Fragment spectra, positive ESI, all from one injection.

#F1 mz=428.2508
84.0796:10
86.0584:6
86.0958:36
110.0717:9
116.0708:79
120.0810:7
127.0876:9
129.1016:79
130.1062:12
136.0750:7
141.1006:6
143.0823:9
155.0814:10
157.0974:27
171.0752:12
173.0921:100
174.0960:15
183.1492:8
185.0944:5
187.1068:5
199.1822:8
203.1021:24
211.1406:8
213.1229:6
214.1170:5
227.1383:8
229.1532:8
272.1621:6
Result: C19H34N5O6+; most likely C19H33N5O6 as [M+H]+. No structure assigned. Elutes at 2.4 min.
Peaks: 86.0958 = C5H12N+ | 110.0717 = C5H8N3+ | 116.0708 = C5H10NO2+ | 120.0810 = C8H10N+ | 129.1016 = C6H13N2O+ | 136.0750 = C8H10NO+ | 143.0823 = C6H11N2O2+ | 155.0814 = C7H11N2O2+ | 157.0974 = C7H13N2O2+ | 171.0752 = C7H11N2O3+ | 173.0921 = C7H13N2O3+ | 183.1492 = C10H19N2O+ | 187.1068 = C8H15N2O3+ | 203.1021 = C8H15N2O4+ | 211.1406 = C6H19N4O4+ | 213.1229 = C10H17N2O3+ | 227.1383 = C11H19N2O3+
Ranked candidates for C19H33N5O6 [M+H]+: CC(C)C(NC(=O)CN)C(=O)NC(C(=O)NCC(=O)N1CCCC1C(=O)O)C(C)C (in silico) (10%) | none of these (90%)

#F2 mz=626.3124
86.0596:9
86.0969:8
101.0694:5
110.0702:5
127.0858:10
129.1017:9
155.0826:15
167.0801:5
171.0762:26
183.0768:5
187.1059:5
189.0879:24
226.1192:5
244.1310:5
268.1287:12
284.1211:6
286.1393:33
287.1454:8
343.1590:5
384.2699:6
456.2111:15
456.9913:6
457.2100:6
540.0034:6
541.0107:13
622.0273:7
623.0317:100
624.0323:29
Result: Tentative composition C27H44N7O10+. This ion alone may not settle the call. Some main peaks are unassigned, so the spectrum may be mixed. Elutes at 2.3 min.

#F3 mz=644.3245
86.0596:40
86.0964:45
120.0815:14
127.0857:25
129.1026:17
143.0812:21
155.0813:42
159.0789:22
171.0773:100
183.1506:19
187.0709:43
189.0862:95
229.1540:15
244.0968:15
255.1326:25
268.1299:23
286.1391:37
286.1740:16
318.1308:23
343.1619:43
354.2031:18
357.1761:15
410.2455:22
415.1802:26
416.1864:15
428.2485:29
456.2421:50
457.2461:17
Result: C27H46N7O11+; most likely C27H45N7O11 as [M+H]+. No structure assigned. Elutes at 2.4 min.
Peaks: 86.0596 = C4H8NO+ | 86.0964 = C5H12N+ | 120.0815 = C8H10N+ | 127.0857 = C6H11N2O+ | 129.1026 = C6H13N2O+ | 143.0812 = C6H11N2O2+ | 155.0813 = C7H11N2O2+ | 159.0789 = C9H9N3+• | 187.0709 = C7H11N2O4+ | 189.0862 = C7H13N2O4+ | 229.1540 = C11H21N2O3+ | 244.0968 = C14H14NO3+ | 255.1326 = C12H19N2O4+ | 268.1299 = C13H14N7+ | 286.1391 = C12H20N3O5+ | 286.1740 = C11H22N6O3+• | 318.1308 = C13H16N7O3+

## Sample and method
Organism: Cellulosilyticum lentocellum
MS platform: maXis
Strain: Lachnospiraceae sp. CC70A
Medium: fecal culture medium with bile salts
Extract: methanol
Method: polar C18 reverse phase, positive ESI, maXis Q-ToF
Material: bacterial culture
Time: 72 h anaerobic incubation
Dataset: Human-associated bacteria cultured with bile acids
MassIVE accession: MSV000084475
